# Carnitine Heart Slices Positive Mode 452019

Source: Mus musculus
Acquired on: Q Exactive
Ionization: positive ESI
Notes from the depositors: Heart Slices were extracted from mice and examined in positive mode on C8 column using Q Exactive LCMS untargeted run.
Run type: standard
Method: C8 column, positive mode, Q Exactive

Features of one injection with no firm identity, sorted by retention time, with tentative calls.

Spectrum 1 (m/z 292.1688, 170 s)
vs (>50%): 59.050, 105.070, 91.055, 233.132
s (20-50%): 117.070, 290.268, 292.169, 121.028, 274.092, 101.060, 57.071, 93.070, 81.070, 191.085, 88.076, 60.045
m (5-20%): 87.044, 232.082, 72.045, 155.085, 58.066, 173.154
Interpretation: Small ions: 173.154 C10H21O2+, 155.085 C12H11+, 117.070 C9H9+, 105.070 C8H9+, 101.060 C5H9O2+, 93.070 C7H9+, 91.055 C7H7+, 87.044 C4H7O2+, 81.070 C6H9+. Possible markers: 91.055 (benzyl or tropylium). No formula scored well. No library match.

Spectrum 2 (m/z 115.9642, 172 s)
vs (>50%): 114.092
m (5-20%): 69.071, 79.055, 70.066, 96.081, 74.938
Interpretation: No formula scored well. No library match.

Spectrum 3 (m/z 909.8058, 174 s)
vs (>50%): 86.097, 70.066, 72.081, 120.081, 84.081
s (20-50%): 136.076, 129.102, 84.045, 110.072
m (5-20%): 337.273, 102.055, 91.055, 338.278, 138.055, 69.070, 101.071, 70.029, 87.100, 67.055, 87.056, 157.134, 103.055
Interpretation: Small ions: 157.134 C8H17N2O+, 138.055 C7H8NO2+, 136.076 C8H10NO+, 129.102 C6H13N2O+, 120.081 C8H10N+, 110.072 C5H8N3+, 103.055 C8H7+, 102.055 C4H8NO2+, 101.071 C4H9N2O+, 91.055 C7H7+, 87.056 C3H7N2O+, 86.097 C5H12N+, 84.081 C5H10N+, 84.045 C4H6NO+. Possible markers: 136.076 (tyrosine immonium), 120.081 (phenylalanine immonium), 110.072 (histidine immonium). No formula scored well. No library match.

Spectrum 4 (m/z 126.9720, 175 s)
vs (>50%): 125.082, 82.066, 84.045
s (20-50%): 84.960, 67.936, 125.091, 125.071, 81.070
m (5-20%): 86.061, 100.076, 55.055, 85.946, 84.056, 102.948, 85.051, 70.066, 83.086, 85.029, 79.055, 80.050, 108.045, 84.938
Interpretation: No formula scored well. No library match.

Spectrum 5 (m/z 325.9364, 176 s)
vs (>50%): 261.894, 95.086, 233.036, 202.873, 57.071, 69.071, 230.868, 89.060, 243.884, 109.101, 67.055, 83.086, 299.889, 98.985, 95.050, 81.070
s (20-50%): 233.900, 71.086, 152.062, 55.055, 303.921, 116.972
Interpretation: Small ions: 109.101 C8H13+, 95.086 C7H11+, 95.050 C6H7O+, 89.060 C4H9O2+, 83.086 C6H11+, 81.070 C6H9+. Possible markers: 89.060 (polyethylene glycol unit). No formula scored well. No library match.

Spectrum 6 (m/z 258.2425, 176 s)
vs (>50%): 258.242 [C15H32NO2+ precursor], 256.263, 57.071 [C4H9+], 230.248 [C14H32NO+ (loss of CO)], 58.066
s (20-50%): 256.300, 81.070 [C6H9+], 71.086 [C5H11+], 240.231, 69.070 [C5H9+], 95.086 [C7H11+], 62.061, 155.975, 109.101 [C8H13+], 55.055 [C4H7+], 88.076, 226.954, 83.086 [C6H11+], 115.964, 67.055 [C5H7+]
m (5-20%): 233.899, 56.965
Interpretation: The ion is C15H32NO2+. Confidence 0.99.

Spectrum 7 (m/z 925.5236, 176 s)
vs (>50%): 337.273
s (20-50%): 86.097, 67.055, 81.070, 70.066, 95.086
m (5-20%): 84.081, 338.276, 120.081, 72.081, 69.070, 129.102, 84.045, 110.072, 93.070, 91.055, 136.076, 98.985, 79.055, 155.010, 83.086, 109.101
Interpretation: Small ions: 136.076 C8H10NO+, 129.102 C6H13N2O+, 120.081 C8H10N+, 110.072 C5H8N3+, 109.101 C8H13+, 95.086 C7H11+, 93.070 C7H9+, 91.055 C7H7+, 86.097 C5H12N+, 84.081 C5H10N+, 84.045 C4H6NO+, 79.055 C6H7+. Possible markers: 86.097 (leucine or isoleucine immonium), 84.081 (lysine or pipecolate immonium). No formula scored well. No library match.

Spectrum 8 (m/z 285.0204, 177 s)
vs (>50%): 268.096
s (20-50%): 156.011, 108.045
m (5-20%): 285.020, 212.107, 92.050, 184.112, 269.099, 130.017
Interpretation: The ion is C10H10ClN4O2S+. Some main peaks are unassigned, so the spectrum may be mixed.

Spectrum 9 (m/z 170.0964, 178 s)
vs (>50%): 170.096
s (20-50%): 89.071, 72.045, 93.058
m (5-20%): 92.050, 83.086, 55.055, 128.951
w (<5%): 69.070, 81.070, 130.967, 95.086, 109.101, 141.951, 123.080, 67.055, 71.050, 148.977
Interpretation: The ion is C12H12N+.

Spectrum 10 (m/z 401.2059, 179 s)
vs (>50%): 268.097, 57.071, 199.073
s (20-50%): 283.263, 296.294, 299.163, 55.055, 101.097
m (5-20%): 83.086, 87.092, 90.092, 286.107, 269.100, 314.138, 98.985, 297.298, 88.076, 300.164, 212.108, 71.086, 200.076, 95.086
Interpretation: Small ions: 101.097 C6H13O+, 95.086 C7H11+, 90.092 C4H12NO+, 88.076 C4H10NO+, 87.092 C4H11N2+. No formula scored well. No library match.

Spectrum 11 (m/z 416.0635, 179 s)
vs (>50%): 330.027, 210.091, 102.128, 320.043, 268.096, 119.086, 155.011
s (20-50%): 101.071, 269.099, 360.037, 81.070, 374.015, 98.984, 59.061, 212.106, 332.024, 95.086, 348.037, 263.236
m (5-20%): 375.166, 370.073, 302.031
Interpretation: Small ions: 119.086 C9H11+, 102.128 C6H16N+, 101.071 C4H9N2O+, 95.086 C7H11+, 81.070 C6H9+. No formula scored well. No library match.

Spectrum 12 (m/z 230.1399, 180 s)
vs (>50%): 230.140 [C12H16N5+ precursor]
s (20-50%): 228.232
m (5-20%): 124.087 [C6H10N3+], 95.086 [C7H11+], 81.070 [C6H9+], 148.087 [C8H10N3+ (loss of C4H6N2)], 67.055 [C5H7+], 57.071 [C4H9+], 109.101 [C8H13+], 107.060 [C6H7N2+], 55.055 [C4H7+], 175.148, 83.086 [C6H11+], 69.071 [C5H9+], 82.065 [C5H8N+], 97.102 [C7H13+], 149.082 [C7H9N4+ (loss of C5H7N)]
w (<5%): 120.965, 189.113 [C10H13N4+ (loss of C2H3N)], 133.101, 58.066 [C3H8N+], 93.070 [C7H9+]
Interpretation: Tentative composition C12H16N5+. Confidence 0.81.

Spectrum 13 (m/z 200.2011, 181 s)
vs (>50%): 200.201 [C12H26NO+ precursor], 74.097 [C4H12N+], 128.951
s (20-50%): 117.960, 158.961, 55.935, 57.071 [C4H9+], 81.070 [C6H9+]
m (5-20%): 95.086 [C7H11+], 135.946, 69.071 [C5H9+], 88.076 [C4H10NO+], 100.076 [C5H10NO+], 83.086 [C6H11+], 55.055 [C4H7+], 91.055, 146.961, 76.933, 102.092 [C5H12NO+ (loss of C7H14)], 71.050 [C4H7O+], 67.055 [C5H7+], 85.065 [C5H9O+]
Interpretation: Tentative composition C12H26NO+. This scan alone may not settle the call. Confidence 0.69.

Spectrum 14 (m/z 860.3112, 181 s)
vs (>50%): 204.087 [C8H14NO5+]
s (20-50%): 126.055 [C6H8NO2+], 144.066 [C6H10NO3+], 138.055 [C7H8NO2+], 186.076 [C8H12NO4+], 84.045 [C4H6NO+], 96.045 [C5H6NO+]
m (5-20%): 98.060 [C5H8NO+], 274.091, 60.045 [C2H6NO+], 86.097 [C5H12N+], 70.066 [C4H8N+], 366.140 [C14H24NO10+], 121.028 [C7H5O2+], 292.102 [C11H18NO8+], 72.081 [C4H10N+], 168.066 [C8H10NO3+], 97.029 [C5H5O2+], 205.090, 84.081 [C5H10N+], 109.029 [C6H5O2+], 108.045 [C6H6NO+]
Interpretation: Tentatively CC(=O)NC1C(OCC2OC(O)C(NC(C)=O)C(OC3OC(COC4(C(=O)O)CC(O)C(NC(C)=O)C(C(O)C(O)CO)O4)C(O)C(O)C3O)C2O)OC(CO)C(O)C1O or a related isomer (C33H55N3O24, [M+H-H2O]+). Confidence 0.51.

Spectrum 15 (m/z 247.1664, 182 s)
vs (>50%): 124.087 [C6H10N3+]
m (5-20%): 116.972, 215.051, 139.988, 118.967, 131.995, 141.981, 57.936, 125.091, 212.107
w (<5%): 247.167 [C12H19N6+ precursor], 148.087 [C8H10N3+ (loss of C4H9N3)], 240.102
Interpretation: Tentative composition C12H19N6+. Confidence 0.86.

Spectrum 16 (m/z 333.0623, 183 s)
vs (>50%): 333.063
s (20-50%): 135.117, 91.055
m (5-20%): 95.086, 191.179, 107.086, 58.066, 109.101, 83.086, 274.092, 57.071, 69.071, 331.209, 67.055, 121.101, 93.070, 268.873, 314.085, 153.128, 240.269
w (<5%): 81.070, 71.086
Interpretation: Small ions: 135.117 C10H15+, 121.101 C9H13+, 109.101 C8H13+, 107.086 C8H11+, 95.086 C7H11+, 93.070 C7H9+, 91.055 C7H7+, 71.086 C5H11+. Possible markers: 91.055 (benzyl or tropylium). No formula scored well. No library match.

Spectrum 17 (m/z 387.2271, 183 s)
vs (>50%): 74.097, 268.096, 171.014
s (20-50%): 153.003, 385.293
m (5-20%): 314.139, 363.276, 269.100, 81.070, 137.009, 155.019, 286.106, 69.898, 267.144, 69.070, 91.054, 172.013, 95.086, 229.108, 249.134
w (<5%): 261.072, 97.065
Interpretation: Small ions: 95.086 C7H11+, 91.054 C7H7+. No formula scored well. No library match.

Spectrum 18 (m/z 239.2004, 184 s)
vs (>50%): 56.965, 81.070 [C6H9+], 95.086 [C7H11+], 57.071 [C4H9+], 69.071 [C5H9+], 67.055 [C5H7+]
s (20-50%): 99.044 [C5H7O2+], 55.055 [C4H7+], 83.086 [C6H11+], 239.200 [C15H27O2+ precursor], 109.102 [C8H13+], 206.065, 89.060, 197.060, 97.102 [C7H13+], 215.070, 93.070 [C7H9+], 212.107, 71.086 [C5H11+], 91.055 [C7H7+], 79.055 [C6H7+], 71.050 [C4H7O+]
Interpretation: Ion C15H27O2+, likely [M+H]+ of C15H26O2; structure open. Confidence 0.85.

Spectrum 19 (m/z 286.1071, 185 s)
vs (>50%): 268.096 [C16H14NO3+ (loss of H2O)]
s (20-50%): 156.011, 108.045 [C6H6NO+], 113.060 [C6H9O2+]
m (5-20%): 92.050 [C6H6N+], 269.100, 261.894, 233.900, 212.107 [C14H14NO+ (loss of C2H2O3)], 286.107 [C16H16NO4+ precursor], 210.884, 115.964, 116.972, 184.112 [C13H14N+], 243.883, 238.878, 69.034 [C4H5O+], 263.890, 130.017, 212.879, 284.331, 68.050 [C4H6N+]
Interpretation: Tentatively Coumarin 343, O=C(O)c1cc2cc3c4c(c2oc1=O)CCCN4CCC3 or a related isomer (C16H15NO4, [M+H]+). Confidence 0.50.
Possible structures for C16H15NO4 [M+H]+ (probability): Coumarin 343, O=C(O)c1cc2cc3c4c(c2oc1=O)CCCN4CCC3 (0.42) | other (0.58)

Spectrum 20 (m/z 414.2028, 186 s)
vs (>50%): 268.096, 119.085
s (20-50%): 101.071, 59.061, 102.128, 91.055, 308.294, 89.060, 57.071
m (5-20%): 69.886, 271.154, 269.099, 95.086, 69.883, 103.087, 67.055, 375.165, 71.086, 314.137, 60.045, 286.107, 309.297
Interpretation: Small ions: 119.085 C9H11+, 103.087 C4H11N2O+, 102.128 C6H16N+, 101.071 C4H9N2O+, 95.086 C7H11+, 91.055 C7H7+. Possible markers: 91.055 (benzyl or tropylium). No formula scored well. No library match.

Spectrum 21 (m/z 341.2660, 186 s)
vs (>50%): 341.265 [C18H38NaO4+ precursor]
s (20-50%): 57.071 [C4H9+], 69.070 [C5H9+], 95.086 [C7H11+], 81.070 [C6H9+], 240.232, 83.086 [C6H11+], 55.055 [C4H7+], 71.086 [C5H11+]
m (5-20%): 67.055 [C5H7+], 85.102 [C6H13+], 97.102 [C7H13+], 57.034 [C3H5O+], 93.070 [C7H9+], 109.101 [C8H13+], 107.086 [C8H11+], 163.075, 121.102 [C9H13+], 339.289, 339.345
w (<5%): 301.070, 322.316
Interpretation: Ion C18H38NaO4+, likely [M+Na]+ of C18H38O4; structure open. Confidence 0.87.

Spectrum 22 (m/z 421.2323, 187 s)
vs (>50%): 155.010, 421.232 [C18H39NaO7P+ precursor], 98.985
s (20-50%): 57.071 [C4H9+], 95.086 [C7H11+], 81.070 [C6H9+]
m (5-20%): 71.086 [C5H11+], 109.101 [C8H13+], 67.055 [C5H7+], 89.060 [C4H9O2+], 419.276, 83.086 [C6H11+], 146.982 [C2H5NaO4P+], 85.102 [C6H13+], 135.117 [C10H15+], 97.101 [C7H13+], 69.071 [C5H9+], 133.086 [C6H13O3+], 321.144 [C12H27NaO6P+], 55.055 [C4H7+]
w (<5%): 267.267, 221.055 [C6H15NaO5P+]
Interpretation: Tentatively Tri(butoxyethyl)phosphate, CCCCOCCOP(=O)(OCCOCCCC)OCCOCCCC or a related isomer (C18H39O7P, [M+Na]+). Confidence 0.59.
Possible structures for C18H39O7P [M+Na]+ (probability): Tri(butoxyethyl)phosphate, CCCCOCCOP(=O)(OCCOCCCC)OCCOCCCC (0.28) | tris[2-(2-methylpropoxy)ethyl] phosphate, CC(C)COCCOP(=O)(OCCOCC(C)C)OCCOCC(C)C (0.04) | other (0.68)
